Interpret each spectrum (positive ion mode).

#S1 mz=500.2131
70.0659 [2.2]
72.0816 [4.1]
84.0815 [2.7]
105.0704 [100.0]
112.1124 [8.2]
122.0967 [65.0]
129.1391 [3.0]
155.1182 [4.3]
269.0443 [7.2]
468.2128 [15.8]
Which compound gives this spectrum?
By mass alone: 122.0967 C8H12N+, 112.1124 C7H14N+, 105.0704 C8H9+. Energy setting: 27.5.

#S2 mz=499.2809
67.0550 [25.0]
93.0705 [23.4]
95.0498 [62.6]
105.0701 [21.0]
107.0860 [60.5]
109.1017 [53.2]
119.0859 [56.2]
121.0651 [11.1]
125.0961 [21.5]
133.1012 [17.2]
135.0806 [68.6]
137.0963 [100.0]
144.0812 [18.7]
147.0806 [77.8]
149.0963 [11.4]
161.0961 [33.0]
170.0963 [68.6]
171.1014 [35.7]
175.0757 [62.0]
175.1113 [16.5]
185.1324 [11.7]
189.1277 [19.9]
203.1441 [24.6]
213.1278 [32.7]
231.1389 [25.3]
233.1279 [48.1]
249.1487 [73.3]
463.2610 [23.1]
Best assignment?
Best ion formula, uncertain: C28H39N2O6+. Estimated probability 0.60. Energy setting: 27.5.
Peak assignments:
- 463.2610 = C28H35N2O4+ (2 H2O lost)
- 249.1487 = C15H21O3+
- 231.1389 = C15H19O2+
- 213.1278 = C15H17O+
- 203.1441 = C14H19O+
- 189.1277 = C13H17O+
- 185.1324 = C14H17+
- 175.1113 = C12H15O+
- 175.0757 = C11H11O2+
- 171.1014 = C9H15O3+
- 170.0963 = C12H12N+
- 161.0961 = C11H13O+
- 149.0963 = C10H13O+
- 147.0806 = C10H11O+
- 144.0812 = C10H10N+
- 137.0963 = C9H13O+
- 135.0806 = C9H11O+
- 133.1012 = C10H13+
- 125.0961 = C8H13O+
- 121.0651 = C8H9O+
- 119.0859 = C9H11+
- 109.1017 = C8H13+
- 107.0860 = C8H11+
- 105.0701 = C8H9+
- 95.0498 = C6H7O+
- 93.0705 = C7H9+
- 67.0550 = C5H7+

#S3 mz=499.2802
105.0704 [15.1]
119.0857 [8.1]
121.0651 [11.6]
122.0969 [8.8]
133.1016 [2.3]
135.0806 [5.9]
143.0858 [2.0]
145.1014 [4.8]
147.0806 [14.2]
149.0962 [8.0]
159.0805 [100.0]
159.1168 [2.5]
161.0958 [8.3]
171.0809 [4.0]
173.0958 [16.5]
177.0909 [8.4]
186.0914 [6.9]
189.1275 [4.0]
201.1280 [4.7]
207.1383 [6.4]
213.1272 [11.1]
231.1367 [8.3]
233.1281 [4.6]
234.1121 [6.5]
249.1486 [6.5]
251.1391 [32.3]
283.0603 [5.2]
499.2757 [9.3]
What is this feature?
Best ion formula, uncertain: C28H39N2O6+. Estimated probability 0.84. Energy setting: 27.5.
Peak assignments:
- 499.2757 = C28H39N2O6+ (precursor)
- 283.0603 = C16H11O5+
- 251.1391 = C13H19N2O3+
- 249.1486 = C15H21O3+
- 234.1121 = C13H16NO3+
- 233.1281 = C13H17N2O2+
- 213.1272 = C15H17O+
- 207.1383 = C13H19O2+
- 201.1280 = C14H17O+
- 189.1275 = C13H17O+
- 186.0914 = C12H12NO+
- 177.0909 = C11H13O2+
- 173.0958 = C12H13O+
- 171.0809 = C12H11O+
- 161.0958 = C11H13O+
- 159.0805 = C11H11O+
- 149.0962 = C10H13O+
- 147.0806 = C10H11O+
- 145.1014 = C11H13+
- 135.0806 = C9H11O+
- 122.0969 = C8H12N+
- 121.0651 = C8H9O+
- 119.0857 = C9H11+
- 105.0704 = C8H9+

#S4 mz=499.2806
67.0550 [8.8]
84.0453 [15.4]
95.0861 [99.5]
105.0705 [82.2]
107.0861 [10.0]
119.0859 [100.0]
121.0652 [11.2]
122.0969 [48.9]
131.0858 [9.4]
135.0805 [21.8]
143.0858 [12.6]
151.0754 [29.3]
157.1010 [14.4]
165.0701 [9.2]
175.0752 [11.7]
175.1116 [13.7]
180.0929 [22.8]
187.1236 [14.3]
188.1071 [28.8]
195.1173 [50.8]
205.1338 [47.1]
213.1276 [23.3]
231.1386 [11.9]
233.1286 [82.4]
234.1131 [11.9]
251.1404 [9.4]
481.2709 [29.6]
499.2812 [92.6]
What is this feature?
Ion C28H39N2O6+, likely [M+H]+ of C28H38N2O6; structure open. Estimated probability 0.73. Energy setting: 27.5.
Peak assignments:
- 499.2812 = C28H39N2O6+ (precursor)
- 481.2709 = C28H37N2O5+ (H2O lost)
- 251.1404 = C13H19N2O3+
- 234.1131 = C13H16NO3+
- 233.1286 = C13H17N2O2+
- 231.1386 = C15H19O2+
- 213.1276 = C15H17O+
- 205.1338 = C12H17N2O+
- 195.1173 = C15H15+
- 188.1071 = C12H14NO+
- 187.1236 = C12H15N2+
- 180.0929 = C14H12+•
- 175.1116 = C12H15O+
- 175.0752 = C11H11O2+
- 165.0701 = C13H9+
- 157.1010 = C12H13+
- 151.0754 = C9H11O2+
- 143.0858 = C11H11+
- 135.0805 = C9H11O+
- 131.0858 = C10H11+
- 122.0969 = C8H12N+
- 121.0652 = C8H9O+
- 119.0859 = C9H11+
- 107.0861 = C8H11+
- 105.0705 = C8H9+
- 95.0861 = C7H11+
- 84.0453 = C4H6NO+
- 67.0550 = C5H7+

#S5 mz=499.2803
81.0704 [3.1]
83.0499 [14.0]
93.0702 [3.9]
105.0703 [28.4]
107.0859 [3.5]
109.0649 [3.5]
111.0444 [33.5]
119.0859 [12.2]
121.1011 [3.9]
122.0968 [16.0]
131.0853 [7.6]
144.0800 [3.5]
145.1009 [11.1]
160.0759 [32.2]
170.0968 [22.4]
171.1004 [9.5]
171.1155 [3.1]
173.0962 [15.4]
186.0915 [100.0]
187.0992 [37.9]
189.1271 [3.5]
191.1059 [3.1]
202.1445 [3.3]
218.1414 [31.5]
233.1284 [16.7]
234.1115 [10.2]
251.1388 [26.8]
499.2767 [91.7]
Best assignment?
Candidate ion formulas, none certain: C28H39N2O6+, score 0.87. If C28H39N2O6+: fragments: 251.1388 C13H19N2O3+, 233.1284 C13H17N2O2+, 186.0915 C12H12NO+, 173.0962 C12H13O+, 170.0968 C12H12N+, 160.0759 C10H10NO+, 145.1009 C11H13+, 131.0853 C10H11+, 122.0968 C8H12N+, 119.0859 C9H11+, 111.0444 C6H7O2+, 105.0703 C8H9+, 83.0499 C5H7O+. Energy setting: 27.5.

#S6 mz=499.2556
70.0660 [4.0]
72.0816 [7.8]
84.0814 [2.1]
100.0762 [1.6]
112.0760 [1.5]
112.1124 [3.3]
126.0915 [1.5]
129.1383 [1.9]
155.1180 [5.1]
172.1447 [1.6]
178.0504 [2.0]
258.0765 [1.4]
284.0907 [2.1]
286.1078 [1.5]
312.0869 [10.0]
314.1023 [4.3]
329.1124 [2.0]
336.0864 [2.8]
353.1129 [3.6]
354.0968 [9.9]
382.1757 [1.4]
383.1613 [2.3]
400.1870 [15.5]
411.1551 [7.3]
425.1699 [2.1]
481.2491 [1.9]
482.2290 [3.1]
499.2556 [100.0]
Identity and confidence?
Ion C26H35N4O6+, likely [M+H]+ of C26H34N4O6; structure open. Estimated probability 0.84. Energy setting: 27.5.
Peak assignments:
- 499.2556 = C26H35N4O6+ (precursor)
- 482.2290 = C26H32N3O6+ (NH3 lost)
- 411.1551 = C22H23N2O6+ (C4H12N2 lost)
- 400.1870 = C21H26N3O5+ (C5H9NO lost)
- 383.1613 = C21H23N2O5+ (C5H12N2O lost)
- 382.1757 = C21H24N3O4+ (C5H11NO2 lost)
- 353.1129 = C19H17N2O5+ (C7H18N2O lost)
- 314.1023 = C17H16NO5+ (C9H19N3O lost)
- 312.0869 = C17H14NO5+ (C9H21N3O lost)
- 286.1078 = C16H16NO4+
- 284.0907 = C14H12N4O3+•
- 258.0765 = C14H12NO4+
- 178.0504 = C9H8NO3+
- 172.1447 = C8H18N3O+
- 155.1180 = C8H15N2O+
- 129.1383 = C7H17N2+
- 126.0915 = C7H12NO+
- 112.1124 = C7H14N+
- 112.0760 = C6H10NO+
- 100.0762 = C5H10NO+
- 84.0814 = C5H10N+
- 72.0816 = C4H10N+
- 70.0660 = C4H8N+

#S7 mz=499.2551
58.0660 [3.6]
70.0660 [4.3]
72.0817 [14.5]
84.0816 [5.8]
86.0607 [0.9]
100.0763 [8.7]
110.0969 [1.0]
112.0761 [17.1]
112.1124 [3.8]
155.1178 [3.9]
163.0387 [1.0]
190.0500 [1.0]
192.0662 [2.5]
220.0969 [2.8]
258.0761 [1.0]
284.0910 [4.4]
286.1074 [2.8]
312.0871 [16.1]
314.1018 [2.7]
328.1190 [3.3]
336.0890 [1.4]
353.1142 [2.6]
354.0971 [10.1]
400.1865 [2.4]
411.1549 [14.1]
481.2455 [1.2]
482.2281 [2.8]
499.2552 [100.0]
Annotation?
Ion C26H35N4O6+, likely [M+H]+ of C26H34N4O6; structure open. Estimated probability 0.88. Energy setting: 27.5.
Peak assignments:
- 499.2552 = C26H35N4O6+ (precursor)
- 482.2281 = C26H32N3O6+ (NH3 lost)
- 481.2455 = C26H33N4O5+ (H2O lost)
- 411.1549 = C22H23N2O6+ (C4H12N2 lost)
- 400.1865 = C21H26N3O5+ (C5H9NO lost)
- 354.0971 = C19H16NO6+ (C7H19N3 lost)
- 353.1142 = C19H17N2O5+ (C7H18N2O lost)
- 328.1190 = C18H18NO5+ (C8H17N3O lost)
- 312.0871 = C17H14NO5+ (C9H21N3O lost)
- 286.1074 = C16H16NO4+
- 284.0910 = C14H12N4O3+•
- 258.0761 = C14H12NO4+
- 220.0969 = C12H14NO3+
- 192.0662 = C10H10NO3+
- 190.0500 = C10H8NO3+
- 163.0387 = C9H7O3+
- 155.1178 = C8H15N2O+
- 112.1124 = C7H14N+
- 112.0761 = C6H10NO+
- 110.0969 = C7H12N+
- 100.0763 = C5H10NO+
- 86.0607 = C4H8NO+
- 84.0816 = C5H10N+
- 72.0817 = C4H10N+
- 70.0660 = C4H8N+
- 58.0660 = C3H8N+

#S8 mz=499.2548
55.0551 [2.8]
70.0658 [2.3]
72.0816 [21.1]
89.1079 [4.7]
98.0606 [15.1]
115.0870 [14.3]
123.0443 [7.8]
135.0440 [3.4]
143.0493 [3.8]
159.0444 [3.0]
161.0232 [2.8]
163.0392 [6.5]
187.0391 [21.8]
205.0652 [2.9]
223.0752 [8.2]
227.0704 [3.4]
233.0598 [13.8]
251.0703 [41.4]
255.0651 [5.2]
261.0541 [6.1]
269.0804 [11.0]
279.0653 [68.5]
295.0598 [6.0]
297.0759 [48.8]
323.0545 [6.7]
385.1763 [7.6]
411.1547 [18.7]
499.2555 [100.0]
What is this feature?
Candidate ion formulas, none certain: C26H35N4O6+, score 0.24. By mass alone: 123.0443 C7H7O2+, 115.0870 C5H11N2O+, 98.0606 C5H8NO+, 89.1079 C4H13N2+. Energy setting: 27.5.

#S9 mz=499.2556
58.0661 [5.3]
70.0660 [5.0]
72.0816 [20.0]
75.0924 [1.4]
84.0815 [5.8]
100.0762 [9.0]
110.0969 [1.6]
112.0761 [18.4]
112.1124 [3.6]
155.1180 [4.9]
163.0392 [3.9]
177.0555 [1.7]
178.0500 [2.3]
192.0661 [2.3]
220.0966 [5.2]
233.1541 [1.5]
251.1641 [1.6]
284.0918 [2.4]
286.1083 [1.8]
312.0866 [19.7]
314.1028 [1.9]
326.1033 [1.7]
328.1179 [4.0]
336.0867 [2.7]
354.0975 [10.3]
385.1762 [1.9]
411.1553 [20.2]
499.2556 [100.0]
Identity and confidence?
Ion C26H35N4O6+, likely [M+H]+ of C26H34N4O6; structure open. Estimated probability 0.88. Energy setting: 27.5.
Peak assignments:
- 499.2556 = C26H35N4O6+ (precursor)
- 411.1553 = C22H23N2O6+ (C4H12N2 lost)
- 385.1762 = C21H25N2O5+ (C5H10N2O lost)
- 354.0975 = C19H16NO6+ (C7H19N3 lost)
- 328.1179 = C18H18NO5+ (C8H17N3O lost)
- 326.1033 = C18H16NO5+ (C8H19N3O lost)
- 314.1028 = C17H16NO5+ (C9H19N3O lost)
- 312.0866 = C17H14NO5+ (C9H21N3O lost)
- 286.1083 = C16H16NO4+
- 284.0918 = C16H14NO4+
- 251.1641 = C15H23O3+
- 233.1541 = C15H21O2+
- 220.0966 = C12H14NO3+
- 192.0661 = C10H10NO3+
- 178.0500 = C9H8NO3+
- 177.0555 = C10H9O3+
- 163.0392 = C9H7O3+
- 155.1180 = C8H15N2O+
- 112.1124 = C7H14N+
- 112.0761 = C6H10NO+
- 110.0969 = C7H12N+
- 100.0762 = C5H10NO+
- 84.0815 = C5H10N+
- 75.0924 = C3H11N2+
- 72.0816 = C4H10N+
- 70.0660 = C4H8N+
- 58.0661 = C3H8N+

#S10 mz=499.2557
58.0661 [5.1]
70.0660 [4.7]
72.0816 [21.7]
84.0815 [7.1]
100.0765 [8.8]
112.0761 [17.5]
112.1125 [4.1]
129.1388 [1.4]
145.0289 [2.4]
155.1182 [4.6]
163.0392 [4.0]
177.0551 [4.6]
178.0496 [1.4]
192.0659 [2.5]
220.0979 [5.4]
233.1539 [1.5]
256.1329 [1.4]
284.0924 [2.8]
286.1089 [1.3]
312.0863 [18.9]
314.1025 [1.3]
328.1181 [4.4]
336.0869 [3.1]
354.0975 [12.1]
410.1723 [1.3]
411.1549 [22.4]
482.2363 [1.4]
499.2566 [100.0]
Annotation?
Ion C26H35N4O6+, likely [M+H]+ of C26H34N4O6; structure open. Estimated probability 0.87. Energy setting: 27.5.
Peak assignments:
- 499.2566 = C26H35N4O6+ (precursor)
- 411.1549 = C22H23N2O6+ (C4H12N2 lost)
- 410.1723 = C22H24N3O5+ (C4H11NO lost)
- 354.0975 = C19H16NO6+ (C7H19N3 lost)
- 328.1181 = C18H18NO5+ (C8H17N3O lost)
- 314.1025 = C17H16NO5+ (C9H19N3O lost)
- 286.1089 = C16H16NO4+
- 284.0924 = C16H14NO4+
- 256.1329 = C16H18NO2+
- 233.1539 = C15H21O2+
- 220.0979 = C12H14NO3+
- 192.0659 = C10H10NO3+
- 178.0496 = C9H8NO3+
- 177.0551 = C10H9O3+
- 163.0392 = C9H7O3+
- 155.1182 = C8H15N2O+
- 145.0289 = C9H5O2+
- 129.1388 = C7H17N2+
- 112.1125 = C7H14N+
- 112.0761 = C6H10NO+
- 100.0765 = C5H10NO+
- 84.0815 = C5H10N+
- 72.0816 = C4H10N+
- 70.0660 = C4H8N+
- 58.0661 = C3H8N+

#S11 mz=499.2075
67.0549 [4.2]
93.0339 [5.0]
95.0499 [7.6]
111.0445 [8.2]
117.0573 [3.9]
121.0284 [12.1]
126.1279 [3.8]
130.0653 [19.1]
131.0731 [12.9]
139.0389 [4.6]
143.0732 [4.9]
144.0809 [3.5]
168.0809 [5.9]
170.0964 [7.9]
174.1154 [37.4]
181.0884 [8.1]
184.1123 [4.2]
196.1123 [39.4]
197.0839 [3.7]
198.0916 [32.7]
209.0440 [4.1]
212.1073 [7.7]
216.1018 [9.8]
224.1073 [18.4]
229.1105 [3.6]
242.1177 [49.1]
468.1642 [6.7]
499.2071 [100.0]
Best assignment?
Candidate ion formulas, none certain: C26H31N2O8+, score 0.84. If C26H31N2O8+: fragments: 242.1177 C15H16NO2+, 224.1073 C15H14NO+, 216.1018 C13H14NO2+, 212.1073 C14H14NO+, 209.0440 C10H9O5+, 198.0916 C13H12NO+, 196.1123 C14H14N+, 184.1123 C13H14N+, 170.0964 C12H12N+, 168.0809 C12H10N+, 144.0809 C10H10N+, 139.0389 C7H7O3+, 130.0653 C9H8N+, 126.1279 C8H16N+, 121.0284 C7H5O2+, 111.0445 C6H7O2+, 95.0499 C6H7O+, 93.0339 C6H5O+, 67.0549 C5H7+. Energy setting: 27.5.

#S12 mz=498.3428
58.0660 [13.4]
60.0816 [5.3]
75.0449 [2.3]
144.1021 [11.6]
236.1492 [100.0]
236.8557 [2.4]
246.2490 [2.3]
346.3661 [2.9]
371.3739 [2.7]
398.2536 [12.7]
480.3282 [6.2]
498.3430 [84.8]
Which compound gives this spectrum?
Best ion formula, uncertain: C27H48NO7+. Estimated probability 0.55. Energy setting: 27.5.
Peak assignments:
- 498.3430 = C27H48NO7+ (precursor)
- 398.2536 = C21H36NO6+ (C6H12O lost)
- 236.1492 = C10H22NO5+
- 144.1021 = C7H14NO2+
- 60.0816 = C3H10N+
- 58.0660 = C3H8N+

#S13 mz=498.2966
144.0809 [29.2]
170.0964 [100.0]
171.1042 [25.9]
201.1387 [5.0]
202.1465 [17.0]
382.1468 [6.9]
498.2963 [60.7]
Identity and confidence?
Candidate ion formulas, none certain: C28H40N3O5+, score 0.49. By mass alone: 170.0964 C12H12N+, 144.0809 C10H10N+. Energy setting: 27.5.

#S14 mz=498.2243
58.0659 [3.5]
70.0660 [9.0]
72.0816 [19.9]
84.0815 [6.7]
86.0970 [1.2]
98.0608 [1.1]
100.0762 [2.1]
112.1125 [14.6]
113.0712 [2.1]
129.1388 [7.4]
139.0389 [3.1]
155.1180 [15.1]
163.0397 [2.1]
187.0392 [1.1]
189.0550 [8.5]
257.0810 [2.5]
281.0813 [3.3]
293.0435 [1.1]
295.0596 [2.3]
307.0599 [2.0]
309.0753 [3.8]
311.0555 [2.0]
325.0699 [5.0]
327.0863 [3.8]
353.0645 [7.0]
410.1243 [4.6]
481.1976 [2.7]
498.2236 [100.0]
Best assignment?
Ion C26H32N3O7+, likely [M+H]+ of C26H31N3O7; structure open. Estimated probability 0.78. Energy setting: 27.5.
Peak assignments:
- 498.2236 = C26H32N3O7+ (precursor)
- 481.1976 = C26H29N2O7+ (NH3 lost)
- 410.1243 = C22H20NO7+ (C4H12N2 lost)
- 353.0645 = C17H11N3O6+•
- 327.0863 = C18H15O6+ (C8H17N3O lost)
- 325.0699 = C16H11N3O5+•
- 311.0555 = C17H11O6+ (C9H21N3O lost)
- 307.0599 = C18H11O5+ (C8H21N3O2 lost)
- 281.0813 = C17H13O4+
- 257.0810 = C15H13O4+
- 189.0550 = C11H9O3+
- 187.0392 = C11H7O3+
- 163.0397 = C9H7O3+
- 155.1180 = C8H15N2O+
- 139.0389 = C7H7O3+
- 129.1388 = C7H17N2+
- 113.0712 = C5H9N2O+
- 112.1125 = C7H14N+
- 100.0762 = C5H10NO+
- 98.0608 = C5H8NO+
- 86.0970 = C5H12N+
- 84.0815 = C5H10N+
- 72.0816 = C4H10N+
- 70.0660 = C4H8N+
- 58.0659 = C3H8N+

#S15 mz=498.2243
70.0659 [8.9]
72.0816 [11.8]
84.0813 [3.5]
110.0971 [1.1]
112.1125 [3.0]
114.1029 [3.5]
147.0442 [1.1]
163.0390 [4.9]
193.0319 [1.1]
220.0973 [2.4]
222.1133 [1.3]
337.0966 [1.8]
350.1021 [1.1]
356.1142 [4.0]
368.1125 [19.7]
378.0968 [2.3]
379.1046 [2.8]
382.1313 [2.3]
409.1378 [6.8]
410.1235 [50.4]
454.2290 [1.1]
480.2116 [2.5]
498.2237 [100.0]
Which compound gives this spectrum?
Best ion formula, uncertain: C26H32N3O7+. Estimated probability 0.60. Energy setting: 27.5.
Peak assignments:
- 498.2237 = C26H32N3O7+ (precursor)
- 410.1235 = C22H20NO7+ (C4H12N2 lost)
- 368.1125 = C20H18NO6+ (C6H14N2O lost)
- 356.1142 = C19H18NO6+ (C7H14N2O lost)
- 220.0973 = C12H14NO3+
- 163.0390 = C9H7O3+
- 114.1029 = C5H12N3+
- 112.1125 = C7H14N+
- 84.0813 = C5H10N+
- 72.0816 = C4H10N+
- 70.0659 = C4H8N+

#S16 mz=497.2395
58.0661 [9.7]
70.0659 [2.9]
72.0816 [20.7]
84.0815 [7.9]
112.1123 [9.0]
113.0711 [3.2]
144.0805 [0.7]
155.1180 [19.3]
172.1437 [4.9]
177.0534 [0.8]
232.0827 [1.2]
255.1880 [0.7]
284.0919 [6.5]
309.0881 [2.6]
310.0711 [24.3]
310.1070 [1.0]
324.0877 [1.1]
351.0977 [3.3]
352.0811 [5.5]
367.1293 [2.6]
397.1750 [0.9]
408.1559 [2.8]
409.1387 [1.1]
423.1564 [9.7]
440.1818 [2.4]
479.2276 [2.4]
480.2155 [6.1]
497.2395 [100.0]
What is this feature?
Ion C26H33N4O6+, likely [M+H]+ of C26H32N4O6; structure open. Estimated probability 0.75. Energy setting: 27.5.
Peak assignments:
- 497.2395 = C26H33N4O6+ (precursor)
- 480.2155 = C26H30N3O6+ (NH3 lost)
- 440.1818 = C23H26N3O6+ (C3H7N lost)
- 423.1564 = C23H23N2O6+ (C3H10N2 lost)
- 408.1559 = C22H22N3O5+ (C4H11NO lost)
- 367.1293 = C20H19N2O5+ (C6H14N2O lost)
- 351.0977 = C19H15N2O5+ (C7H18N2O lost)
- 324.0877 = C18H14NO5+ (C8H19N3O lost)
- 310.0711 = C17H12NO5+ (C9H21N3O lost)
- 309.0881 = C17H13N2O4+ (C9H20N2O2 lost)
- 284.0919 = C16H14NO4+
- 232.0827 = C9H14NO6+
- 155.1180 = C8H15N2O+
- 113.0711 = C5H9N2O+
- 112.1123 = C7H14N+
- 84.0815 = C5H10N+
- 72.0816 = C4H10N+
- 70.0659 = C4H8N+
- 58.0661 = C3H8N+

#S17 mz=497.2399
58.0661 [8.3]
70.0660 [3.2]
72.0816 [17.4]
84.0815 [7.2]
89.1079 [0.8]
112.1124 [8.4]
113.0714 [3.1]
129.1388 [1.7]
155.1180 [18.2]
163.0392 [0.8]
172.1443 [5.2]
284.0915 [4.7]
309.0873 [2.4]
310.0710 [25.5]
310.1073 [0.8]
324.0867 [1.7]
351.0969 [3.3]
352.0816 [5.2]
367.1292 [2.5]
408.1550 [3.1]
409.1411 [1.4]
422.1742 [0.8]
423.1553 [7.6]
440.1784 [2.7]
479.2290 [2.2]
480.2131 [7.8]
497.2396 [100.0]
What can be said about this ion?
Ion C26H33N4O6+, likely [M+H]+ of C26H32N4O6; structure open. Estimated probability 0.75. Energy setting: 27.5.
Peak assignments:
- 497.2396 = C26H33N4O6+ (precursor)
- 480.2131 = C26H30N3O6+ (NH3 lost)
- 479.2290 = C26H31N4O5+ (H2O lost)
- 423.1553 = C23H23N2O6+ (C3H10N2 lost)
- 409.1411 = C22H21N2O6+ (C4H12N2 lost)
- 408.1550 = C22H22N3O5+ (C4H11NO lost)
- 367.1292 = C20H19N2O5+ (C6H14N2O lost)
- 352.0816 = C19H14NO6+ (C7H19N3 lost)
- 351.0969 = C19H15N2O5+ (C7H18N2O lost)
- 324.0867 = C18H14NO5+ (C8H19N3O lost)
- 310.0710 = C17H12NO5+ (C9H21N3O lost)
- 309.0873 = C17H13N2O4+ (C9H20N2O2 lost)
- 284.0915 = C16H14NO4+
- 172.1443 = C8H18N3O+
- 155.1180 = C8H15N2O+
- 129.1388 = C7H17N2+
- 113.0714 = C5H9N2O+
- 112.1124 = C7H14N+
- 84.0815 = C5H10N+
- 72.0816 = C4H10N+
- 70.0660 = C4H8N+
- 58.0661 = C3H8N+

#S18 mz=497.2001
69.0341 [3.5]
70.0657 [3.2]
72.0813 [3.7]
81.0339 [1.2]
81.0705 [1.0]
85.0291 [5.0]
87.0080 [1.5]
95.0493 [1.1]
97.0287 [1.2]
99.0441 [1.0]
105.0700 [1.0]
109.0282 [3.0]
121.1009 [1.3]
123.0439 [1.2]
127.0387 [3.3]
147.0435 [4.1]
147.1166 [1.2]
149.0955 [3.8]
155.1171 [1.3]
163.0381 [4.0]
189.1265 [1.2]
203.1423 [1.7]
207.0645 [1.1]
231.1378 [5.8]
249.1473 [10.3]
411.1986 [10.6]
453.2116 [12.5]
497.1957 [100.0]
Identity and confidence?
Mass differences fit CO2 to 453.2116. By mass alone: 147.1166 C11H15+, 123.0439 C7H7O2+, 121.1009 C9H13+, 109.0282 C6H5O2+, 105.0700 C8H9+, 99.0441 C5H7O2+, 97.0287 C5H5O2+, 95.0493 C6H7O+, 87.0080 C3H3O3+, 85.0291 C4H5O2+, 81.0705 C6H9+, 81.0339 C5H5O+, 72.0813 C4H10N+, 70.0657 C4H8N+, 69.0341 C4H5O+. Commonly read as 70.0657 (proline immonium), though other structures fit. Energy setting: 27.5.

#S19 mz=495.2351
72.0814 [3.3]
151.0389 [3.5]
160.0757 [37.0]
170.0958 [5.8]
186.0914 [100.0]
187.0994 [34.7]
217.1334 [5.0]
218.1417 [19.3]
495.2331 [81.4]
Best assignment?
Candidate ion formulas, none certain: C24H35N2O9+, score 0.09. Energy setting: 27.5.

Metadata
Study organism: Selaginella moellendorffii
Acquired on: Q Exactive
Title: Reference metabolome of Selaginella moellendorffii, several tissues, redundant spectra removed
